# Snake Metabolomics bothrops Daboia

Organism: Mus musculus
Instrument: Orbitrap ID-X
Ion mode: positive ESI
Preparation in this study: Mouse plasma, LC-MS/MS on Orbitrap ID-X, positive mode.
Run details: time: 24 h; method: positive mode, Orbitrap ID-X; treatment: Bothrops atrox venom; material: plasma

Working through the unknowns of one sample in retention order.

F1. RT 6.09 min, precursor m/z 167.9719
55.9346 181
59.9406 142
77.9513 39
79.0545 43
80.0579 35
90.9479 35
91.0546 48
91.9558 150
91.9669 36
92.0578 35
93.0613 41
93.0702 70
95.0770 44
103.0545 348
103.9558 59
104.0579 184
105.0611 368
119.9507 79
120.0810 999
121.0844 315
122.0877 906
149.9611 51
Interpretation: Formula: undetermined. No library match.

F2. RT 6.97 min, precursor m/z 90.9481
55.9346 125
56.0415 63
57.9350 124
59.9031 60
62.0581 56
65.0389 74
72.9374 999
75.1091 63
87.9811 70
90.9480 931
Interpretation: Neutral losses: H2O to 72.9374. Formula: undetermined. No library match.

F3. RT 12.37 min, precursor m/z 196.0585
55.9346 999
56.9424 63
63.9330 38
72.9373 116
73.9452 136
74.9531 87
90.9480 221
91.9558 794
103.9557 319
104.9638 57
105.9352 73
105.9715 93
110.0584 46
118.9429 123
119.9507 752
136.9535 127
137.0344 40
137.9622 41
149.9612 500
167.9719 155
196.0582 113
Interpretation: Ion formula C7H11NNaO4+; adduct and structure open. Another ion of the same compound would help confirm this. Much of the strong signal is not assigned to this ion.

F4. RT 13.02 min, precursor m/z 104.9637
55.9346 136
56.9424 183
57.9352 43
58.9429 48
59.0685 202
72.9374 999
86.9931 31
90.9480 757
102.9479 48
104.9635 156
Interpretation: Reads as inorganic or metal-containing ion. Confidence 0.80.

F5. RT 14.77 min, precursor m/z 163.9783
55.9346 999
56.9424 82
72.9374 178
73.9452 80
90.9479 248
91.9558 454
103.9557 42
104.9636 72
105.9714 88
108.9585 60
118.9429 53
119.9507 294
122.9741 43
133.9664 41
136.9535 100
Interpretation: Reads as inorganic or metal-containing ion. Confidence 0.80.

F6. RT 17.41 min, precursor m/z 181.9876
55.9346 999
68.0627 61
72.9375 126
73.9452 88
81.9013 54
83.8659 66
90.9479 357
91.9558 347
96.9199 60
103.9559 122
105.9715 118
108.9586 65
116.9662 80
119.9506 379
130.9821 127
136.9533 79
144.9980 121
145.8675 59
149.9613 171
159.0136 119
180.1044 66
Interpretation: Reads as inorganic or metal-containing ion. Confidence 0.80.

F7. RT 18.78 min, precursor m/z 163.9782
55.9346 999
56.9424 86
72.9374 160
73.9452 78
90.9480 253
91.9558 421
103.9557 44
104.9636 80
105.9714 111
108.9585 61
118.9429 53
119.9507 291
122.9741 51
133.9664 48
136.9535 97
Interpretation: Reads as inorganic or metal-containing ion. Confidence 0.80.

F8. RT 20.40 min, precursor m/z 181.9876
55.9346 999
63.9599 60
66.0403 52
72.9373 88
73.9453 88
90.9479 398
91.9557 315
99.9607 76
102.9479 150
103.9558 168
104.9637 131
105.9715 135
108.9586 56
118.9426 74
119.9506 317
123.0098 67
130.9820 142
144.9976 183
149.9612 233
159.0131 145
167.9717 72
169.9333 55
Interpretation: Reads as inorganic or metal-containing ion. Confidence 0.80.

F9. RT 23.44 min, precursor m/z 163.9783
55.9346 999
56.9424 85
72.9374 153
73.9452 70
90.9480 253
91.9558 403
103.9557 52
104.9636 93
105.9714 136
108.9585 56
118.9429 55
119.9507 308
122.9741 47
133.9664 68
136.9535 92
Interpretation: Reads as inorganic or metal-containing ion. Confidence 0.80.

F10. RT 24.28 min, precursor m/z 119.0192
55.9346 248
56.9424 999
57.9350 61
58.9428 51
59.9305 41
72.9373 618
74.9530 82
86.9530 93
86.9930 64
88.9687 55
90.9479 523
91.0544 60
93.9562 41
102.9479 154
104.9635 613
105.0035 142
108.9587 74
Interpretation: Reads as inorganic or metal-containing ion. Confidence 0.80.

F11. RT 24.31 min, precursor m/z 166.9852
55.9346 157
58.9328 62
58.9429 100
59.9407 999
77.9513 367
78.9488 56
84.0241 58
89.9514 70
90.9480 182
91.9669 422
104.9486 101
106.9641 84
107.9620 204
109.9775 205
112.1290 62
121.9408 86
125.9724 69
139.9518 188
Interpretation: Reads as inorganic or metal-containing ion. Confidence 0.80.

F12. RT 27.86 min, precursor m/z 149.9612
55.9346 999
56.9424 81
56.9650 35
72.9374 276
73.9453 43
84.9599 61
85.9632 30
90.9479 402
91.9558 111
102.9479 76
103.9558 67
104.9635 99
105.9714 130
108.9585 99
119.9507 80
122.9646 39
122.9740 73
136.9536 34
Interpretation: Reads as inorganic or metal-containing ion. Confidence 0.80.

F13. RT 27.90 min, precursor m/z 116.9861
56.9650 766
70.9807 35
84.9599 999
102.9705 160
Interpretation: Reads as inorganic or metal-containing ion. Confidence 0.80.

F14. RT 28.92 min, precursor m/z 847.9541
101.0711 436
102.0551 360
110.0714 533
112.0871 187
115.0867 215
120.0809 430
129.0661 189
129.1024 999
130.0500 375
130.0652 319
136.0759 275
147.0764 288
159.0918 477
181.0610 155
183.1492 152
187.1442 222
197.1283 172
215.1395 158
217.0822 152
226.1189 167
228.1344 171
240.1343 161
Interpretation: Formula: undetermined. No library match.

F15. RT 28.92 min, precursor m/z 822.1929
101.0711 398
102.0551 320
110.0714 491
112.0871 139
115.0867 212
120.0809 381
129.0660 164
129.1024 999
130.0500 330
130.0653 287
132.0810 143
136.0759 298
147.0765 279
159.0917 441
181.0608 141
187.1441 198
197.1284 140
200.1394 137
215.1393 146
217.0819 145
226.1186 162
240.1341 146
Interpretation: Formula: undetermined. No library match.

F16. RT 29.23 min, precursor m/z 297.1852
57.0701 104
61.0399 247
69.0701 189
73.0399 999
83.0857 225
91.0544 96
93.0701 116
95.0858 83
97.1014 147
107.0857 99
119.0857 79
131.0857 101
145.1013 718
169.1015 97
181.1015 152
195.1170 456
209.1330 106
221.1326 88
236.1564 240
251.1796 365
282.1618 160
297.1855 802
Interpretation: Ion formula C20H25O2+; adduct and structure open. Confidence 0.98.
Chance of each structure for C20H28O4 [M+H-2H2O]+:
  0.10 CC(C)(O)c1ccc2c(c1)C(O)CC1C(C)(C(=O)O)CCCC21C
  0.90 other
Peak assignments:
  m/z 297.1855 C20H25O2+ (precursor)
  m/z 282.1618 C19H22O2+•
  m/z 251.1796 C19H23+ (loss of CH2O2)
  m/z 236.1564 C18H20+•
  m/z 221.1326 C17H17+ (loss of C3H8O2)
  m/z 209.1330 C16H17+ (loss of C4H8O2)
  m/z 195.1170 C15H15+ (loss of C5H10O2)
  m/z 181.1015 C14H13+ (loss of C6H12O2)
  m/z 169.1015 C13H13+ (loss of C7H12O2)
  m/z 145.1013 C11H13+ (loss of C9H12O2)
  m/z 131.0857 C10H11+ (loss of C10H14O2)
  m/z 119.0857 C9H11+ (loss of C11H14O2)
  m/z 107.0857 C8H11+ (loss of C12H14O2)
  m/z 97.1014 C7H13+
  m/z 95.0858 C7H11+
  m/z 93.0701 C7H9+
  m/z 91.0544 C7H7+
  m/z 83.0857 C6H11+
  m/z 69.0701 C5H9+
  m/z 57.0701 C4H9+

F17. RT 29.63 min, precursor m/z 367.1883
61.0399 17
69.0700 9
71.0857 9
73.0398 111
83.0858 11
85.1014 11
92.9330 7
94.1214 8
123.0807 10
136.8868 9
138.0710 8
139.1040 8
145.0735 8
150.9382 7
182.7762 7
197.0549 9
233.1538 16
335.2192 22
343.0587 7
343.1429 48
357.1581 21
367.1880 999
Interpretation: Ion formula C21H28NaO4+; adduct and structure open. Another ion of the same compound would help confirm this.

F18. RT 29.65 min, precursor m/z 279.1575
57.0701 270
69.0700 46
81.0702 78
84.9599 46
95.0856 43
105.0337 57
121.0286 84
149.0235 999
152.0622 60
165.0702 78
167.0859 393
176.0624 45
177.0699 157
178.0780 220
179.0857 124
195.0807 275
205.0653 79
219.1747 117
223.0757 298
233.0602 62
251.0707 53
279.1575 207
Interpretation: Formula: undetermined. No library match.

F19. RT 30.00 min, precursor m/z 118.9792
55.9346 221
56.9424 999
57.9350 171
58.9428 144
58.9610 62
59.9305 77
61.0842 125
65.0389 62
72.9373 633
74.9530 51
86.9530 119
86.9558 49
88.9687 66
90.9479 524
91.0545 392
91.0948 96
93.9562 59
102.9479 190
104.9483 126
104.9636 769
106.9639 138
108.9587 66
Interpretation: Reads as inorganic or metal-containing ion. Confidence 0.80.

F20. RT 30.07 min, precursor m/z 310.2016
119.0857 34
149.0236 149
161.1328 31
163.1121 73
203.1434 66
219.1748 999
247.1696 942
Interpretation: Ion C17H28NO4+, likely [M+NH4]+ of C17H24O4; structure open. Confidence 0.74.
Chance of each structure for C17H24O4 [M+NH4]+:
  0.17 CC(C)(C)c1cc(COC=O)cc(C(C)(C)C)c1OC=O (in silico)
  0.83 other
Peak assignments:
  m/z 247.1696 C16H23O2+ (loss of CH5NO2)
  m/z 219.1748 C15H23O+ (loss of C2H5NO3)
  m/z 203.1434 C14H19O+ (loss of C3H9NO3)
  m/z 163.1121 C11H15O+ (loss of C6H13NO3)
  m/z 149.0236 C8H5O3+ (loss of C9H23NO)

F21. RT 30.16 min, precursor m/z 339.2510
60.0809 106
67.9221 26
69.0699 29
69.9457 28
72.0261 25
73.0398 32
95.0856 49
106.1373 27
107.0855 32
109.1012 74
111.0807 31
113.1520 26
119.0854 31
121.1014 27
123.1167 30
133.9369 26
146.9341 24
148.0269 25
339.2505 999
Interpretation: Formula: undetermined. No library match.

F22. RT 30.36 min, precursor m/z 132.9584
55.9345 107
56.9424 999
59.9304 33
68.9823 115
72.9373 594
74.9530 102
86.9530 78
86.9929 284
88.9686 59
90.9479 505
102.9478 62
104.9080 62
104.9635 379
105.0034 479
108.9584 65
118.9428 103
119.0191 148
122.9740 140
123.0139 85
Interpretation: Reads as inorganic or metal-containing ion. Confidence 0.80.
